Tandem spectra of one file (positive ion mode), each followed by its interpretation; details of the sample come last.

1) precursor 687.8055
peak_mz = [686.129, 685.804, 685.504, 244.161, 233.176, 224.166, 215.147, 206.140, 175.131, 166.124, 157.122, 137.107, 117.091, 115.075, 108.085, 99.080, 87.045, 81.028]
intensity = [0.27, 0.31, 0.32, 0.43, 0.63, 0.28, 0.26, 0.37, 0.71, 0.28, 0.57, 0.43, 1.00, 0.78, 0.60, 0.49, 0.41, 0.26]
Small ions: 157.122 C9H17O2+, 137.107 C8H13N2+, 117.091 C6H13O2+, 115.075 C6H11O2+, 99.080 C6H11O+. Observed at 534 s.

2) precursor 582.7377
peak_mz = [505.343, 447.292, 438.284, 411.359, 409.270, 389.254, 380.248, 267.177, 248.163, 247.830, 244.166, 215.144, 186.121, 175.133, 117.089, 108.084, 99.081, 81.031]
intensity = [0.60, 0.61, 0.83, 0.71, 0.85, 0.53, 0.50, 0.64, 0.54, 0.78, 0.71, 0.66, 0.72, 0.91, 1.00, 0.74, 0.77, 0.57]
Small ions: 99.081 C6H11O+. Observed at 528 s.

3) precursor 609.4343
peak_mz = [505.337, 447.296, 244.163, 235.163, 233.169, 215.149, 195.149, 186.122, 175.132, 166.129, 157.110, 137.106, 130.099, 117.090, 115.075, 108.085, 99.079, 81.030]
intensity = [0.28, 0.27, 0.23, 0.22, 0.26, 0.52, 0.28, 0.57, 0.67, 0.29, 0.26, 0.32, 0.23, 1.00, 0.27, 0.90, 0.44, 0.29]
Small ions: 115.075 C6H11O2+. Observed at 532 s.

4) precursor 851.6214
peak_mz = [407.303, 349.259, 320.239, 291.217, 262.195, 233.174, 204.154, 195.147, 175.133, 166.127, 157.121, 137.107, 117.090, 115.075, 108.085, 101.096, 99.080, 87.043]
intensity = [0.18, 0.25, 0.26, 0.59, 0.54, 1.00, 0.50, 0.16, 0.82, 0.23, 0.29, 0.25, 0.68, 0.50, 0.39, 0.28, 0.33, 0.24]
Small ions: 137.107 C8H13N2+, 115.075 C6H11O2+, 101.096 C6H13O+. Observed at 528 s.

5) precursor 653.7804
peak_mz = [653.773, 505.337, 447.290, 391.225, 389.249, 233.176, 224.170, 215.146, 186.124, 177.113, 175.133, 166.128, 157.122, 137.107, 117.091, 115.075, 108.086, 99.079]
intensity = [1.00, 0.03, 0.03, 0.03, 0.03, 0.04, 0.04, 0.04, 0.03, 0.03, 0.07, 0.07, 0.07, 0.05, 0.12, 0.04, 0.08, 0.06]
Small ions: 137.107 C8H13N2+, 117.091 C6H13O2+, 115.075 C6H11O2+. Observed at 527 s.

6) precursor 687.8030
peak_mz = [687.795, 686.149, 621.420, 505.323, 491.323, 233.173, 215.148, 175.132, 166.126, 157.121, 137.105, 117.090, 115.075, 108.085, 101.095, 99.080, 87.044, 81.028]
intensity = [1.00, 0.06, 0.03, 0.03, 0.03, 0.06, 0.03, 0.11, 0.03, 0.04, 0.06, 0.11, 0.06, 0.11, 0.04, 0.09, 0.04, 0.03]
Small ions: 115.075 C6H11O2+, 99.080 C6H11O+, 87.044 C4H7O2+. Observed at 535 s.

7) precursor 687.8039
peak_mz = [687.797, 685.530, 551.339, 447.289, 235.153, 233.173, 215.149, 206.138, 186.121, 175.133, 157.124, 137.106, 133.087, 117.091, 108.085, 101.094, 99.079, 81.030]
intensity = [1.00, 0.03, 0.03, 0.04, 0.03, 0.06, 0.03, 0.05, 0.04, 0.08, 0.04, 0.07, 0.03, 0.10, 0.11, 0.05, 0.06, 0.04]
Small ions: 117.091 C6H13O2+. Observed at 534 s.

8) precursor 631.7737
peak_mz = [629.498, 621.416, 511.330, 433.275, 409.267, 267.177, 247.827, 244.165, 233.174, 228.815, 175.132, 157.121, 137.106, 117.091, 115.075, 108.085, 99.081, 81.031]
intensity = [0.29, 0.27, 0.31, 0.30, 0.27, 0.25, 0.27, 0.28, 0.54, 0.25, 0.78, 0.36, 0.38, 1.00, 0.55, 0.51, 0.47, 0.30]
Small ions: 137.106 C8H13N2+, 117.091 C6H13O2+, 99.081 C6H11O+. Observed at 531 s.

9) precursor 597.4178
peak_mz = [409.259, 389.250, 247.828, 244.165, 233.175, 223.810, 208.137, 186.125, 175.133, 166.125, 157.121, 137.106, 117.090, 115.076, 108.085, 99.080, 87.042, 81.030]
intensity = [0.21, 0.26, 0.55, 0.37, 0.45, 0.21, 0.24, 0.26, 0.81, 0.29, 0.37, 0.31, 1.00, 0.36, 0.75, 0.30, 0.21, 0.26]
Small ions: 137.106 C8H13N2+, 115.076 C6H11O2+. Observed at 523 s.

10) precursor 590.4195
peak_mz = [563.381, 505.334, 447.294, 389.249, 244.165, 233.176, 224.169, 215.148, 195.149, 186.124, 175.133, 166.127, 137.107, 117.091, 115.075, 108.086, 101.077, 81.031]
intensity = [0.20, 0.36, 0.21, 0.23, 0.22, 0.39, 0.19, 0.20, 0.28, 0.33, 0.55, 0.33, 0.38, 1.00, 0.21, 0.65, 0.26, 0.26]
Small ions: 137.107 C8H13N2+, 117.091 C6H13O2+, 115.075 C6H11O2+. Observed at 523 s.

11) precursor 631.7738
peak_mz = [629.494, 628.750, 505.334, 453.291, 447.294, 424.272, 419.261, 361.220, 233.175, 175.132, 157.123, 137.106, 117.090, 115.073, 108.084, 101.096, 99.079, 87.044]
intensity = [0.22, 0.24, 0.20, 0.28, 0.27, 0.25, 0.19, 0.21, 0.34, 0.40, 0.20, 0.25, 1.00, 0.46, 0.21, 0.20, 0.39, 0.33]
Small ions: 101.096 C6H13O+, 87.044 C4H7O2+. Observed at 530 s.

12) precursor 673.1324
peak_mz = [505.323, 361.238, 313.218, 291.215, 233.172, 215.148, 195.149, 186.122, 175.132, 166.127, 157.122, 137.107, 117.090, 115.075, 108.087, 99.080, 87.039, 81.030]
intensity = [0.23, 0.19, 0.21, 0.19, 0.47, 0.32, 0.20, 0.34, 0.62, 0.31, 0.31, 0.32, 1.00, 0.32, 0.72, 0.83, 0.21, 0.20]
Small ions: 157.122 C9H17O2+, 137.107 C8H13N2+, 115.075 C6H11O2+. Observed at 535 s.

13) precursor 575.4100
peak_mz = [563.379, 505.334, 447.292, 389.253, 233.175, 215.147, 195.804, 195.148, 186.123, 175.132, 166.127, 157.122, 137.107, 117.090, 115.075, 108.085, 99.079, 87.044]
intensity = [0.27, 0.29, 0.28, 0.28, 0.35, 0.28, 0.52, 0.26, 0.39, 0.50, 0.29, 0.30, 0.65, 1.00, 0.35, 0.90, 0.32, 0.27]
Small ions: 157.122 C9H17O2+, 137.107 C8H13N2+, 115.075 C6H11O2+, 87.044 C4H7O2+. Observed at 529 s.

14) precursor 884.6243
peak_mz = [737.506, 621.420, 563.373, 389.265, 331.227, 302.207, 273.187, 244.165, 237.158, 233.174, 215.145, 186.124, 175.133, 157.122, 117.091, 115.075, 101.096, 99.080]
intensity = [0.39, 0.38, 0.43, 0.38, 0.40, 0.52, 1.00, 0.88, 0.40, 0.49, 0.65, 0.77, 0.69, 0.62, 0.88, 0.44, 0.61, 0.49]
Small ions: 157.122 C9H17O2+, 117.091 C6H13O2+, 115.075 C6H11O2+, 99.080 C6H11O+. Observed at 525 s.

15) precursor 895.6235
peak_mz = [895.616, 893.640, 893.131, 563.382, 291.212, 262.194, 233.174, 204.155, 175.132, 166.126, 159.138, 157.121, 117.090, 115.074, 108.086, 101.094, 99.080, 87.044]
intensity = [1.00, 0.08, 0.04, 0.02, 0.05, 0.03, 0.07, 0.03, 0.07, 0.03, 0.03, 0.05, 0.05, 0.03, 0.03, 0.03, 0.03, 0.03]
Small ions: 159.138 C9H19O2+, 99.080 C6H11O+, 87.044 C4H7O2+. Observed at 521 s.

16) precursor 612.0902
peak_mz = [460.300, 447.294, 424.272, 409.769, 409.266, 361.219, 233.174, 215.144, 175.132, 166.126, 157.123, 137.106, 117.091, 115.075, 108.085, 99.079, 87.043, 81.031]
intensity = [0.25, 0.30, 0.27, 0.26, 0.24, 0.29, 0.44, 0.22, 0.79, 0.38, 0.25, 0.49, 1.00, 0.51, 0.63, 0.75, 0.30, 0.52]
Small ions: 137.106 C8H13N2+, 117.091 C6H13O2+, 115.075 C6H11O2+, 87.043 C4H7O2+. Observed at 520 s.

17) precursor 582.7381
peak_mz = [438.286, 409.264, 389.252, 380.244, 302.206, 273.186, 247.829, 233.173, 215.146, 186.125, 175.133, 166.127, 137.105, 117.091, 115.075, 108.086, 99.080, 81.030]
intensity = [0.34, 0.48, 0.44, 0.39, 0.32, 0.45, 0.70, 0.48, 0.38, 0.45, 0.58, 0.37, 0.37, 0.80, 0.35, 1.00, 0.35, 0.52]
Small ions: 117.091 C6H13O2+, 99.080 C6H11O+. Observed at 528 s.

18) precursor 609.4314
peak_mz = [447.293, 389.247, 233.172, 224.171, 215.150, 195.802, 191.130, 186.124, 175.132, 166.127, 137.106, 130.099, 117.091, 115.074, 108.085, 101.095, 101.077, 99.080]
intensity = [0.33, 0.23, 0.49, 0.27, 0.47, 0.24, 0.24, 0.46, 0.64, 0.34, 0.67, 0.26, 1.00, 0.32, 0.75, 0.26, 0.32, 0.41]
Small ions: 137.106 C8H13N2+, 117.091 C6H13O2+, 99.080 C6H11O+. Observed at 533 s.

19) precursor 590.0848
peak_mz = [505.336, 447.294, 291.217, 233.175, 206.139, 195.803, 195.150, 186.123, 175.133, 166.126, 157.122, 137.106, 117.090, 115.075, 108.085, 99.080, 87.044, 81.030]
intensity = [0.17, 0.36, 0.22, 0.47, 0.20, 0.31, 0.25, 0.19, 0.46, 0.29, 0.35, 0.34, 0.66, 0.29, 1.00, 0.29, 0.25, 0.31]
Small ions: 157.122 C9H17O2+, 115.075 C6H11O2+, 99.080 C6H11O+, 87.044 C4H7O2+. Observed at 525 s.

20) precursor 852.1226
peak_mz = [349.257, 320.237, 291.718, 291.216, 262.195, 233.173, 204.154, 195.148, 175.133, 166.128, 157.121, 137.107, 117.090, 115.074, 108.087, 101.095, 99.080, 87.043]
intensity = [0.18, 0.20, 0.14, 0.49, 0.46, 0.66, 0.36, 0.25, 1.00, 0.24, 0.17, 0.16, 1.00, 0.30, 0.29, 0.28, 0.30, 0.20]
Small ions: 137.107 C8H13N2+, 87.043 C4H7O2+. Observed at 527 s.

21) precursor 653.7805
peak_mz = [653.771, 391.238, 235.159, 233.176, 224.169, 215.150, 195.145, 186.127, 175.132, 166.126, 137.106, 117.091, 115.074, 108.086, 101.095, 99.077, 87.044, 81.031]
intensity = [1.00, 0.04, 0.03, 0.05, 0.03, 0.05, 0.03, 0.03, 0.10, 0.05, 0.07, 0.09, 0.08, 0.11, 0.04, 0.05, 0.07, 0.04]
Small ions: 87.044 C4H7O2+. Observed at 527 s.

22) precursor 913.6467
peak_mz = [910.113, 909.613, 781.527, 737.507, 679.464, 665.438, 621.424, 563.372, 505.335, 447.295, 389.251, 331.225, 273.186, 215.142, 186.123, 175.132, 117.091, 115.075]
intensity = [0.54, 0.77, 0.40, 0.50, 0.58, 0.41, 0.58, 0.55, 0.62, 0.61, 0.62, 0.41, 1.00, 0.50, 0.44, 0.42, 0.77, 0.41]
Small ions: 117.091 C6H13O2+, 115.075 C6H11O2+. Observed at 534 s.

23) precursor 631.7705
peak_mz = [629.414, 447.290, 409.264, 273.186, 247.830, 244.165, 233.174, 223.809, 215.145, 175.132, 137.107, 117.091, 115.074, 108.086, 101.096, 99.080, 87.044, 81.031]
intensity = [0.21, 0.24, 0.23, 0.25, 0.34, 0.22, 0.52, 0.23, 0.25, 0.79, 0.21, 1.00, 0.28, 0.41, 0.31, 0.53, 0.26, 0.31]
Small ions: 137.107 C8H13N2+, 117.091 C6H13O2+, 101.096 C6H13O+, 99.080 C6H11O+, 87.044 C4H7O2+. Observed at 532 s.

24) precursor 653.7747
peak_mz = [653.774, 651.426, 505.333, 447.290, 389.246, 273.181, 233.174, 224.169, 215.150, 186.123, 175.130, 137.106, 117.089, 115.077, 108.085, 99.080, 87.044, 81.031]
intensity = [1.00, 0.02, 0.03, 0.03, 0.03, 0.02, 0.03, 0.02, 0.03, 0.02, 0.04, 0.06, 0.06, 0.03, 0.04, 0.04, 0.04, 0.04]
Small ions: 137.106 C8H13N2+, 99.080 C6H11O+, 87.044 C4H7O2+. Observed at 529 s.

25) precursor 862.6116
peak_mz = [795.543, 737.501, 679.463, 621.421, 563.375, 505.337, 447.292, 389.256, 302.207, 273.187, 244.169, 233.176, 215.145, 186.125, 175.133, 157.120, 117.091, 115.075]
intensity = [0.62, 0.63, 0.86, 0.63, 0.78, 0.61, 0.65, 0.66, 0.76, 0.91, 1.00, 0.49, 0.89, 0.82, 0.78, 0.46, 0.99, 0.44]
Small ions: 117.091 C6H13O2+. Observed at 526 s.
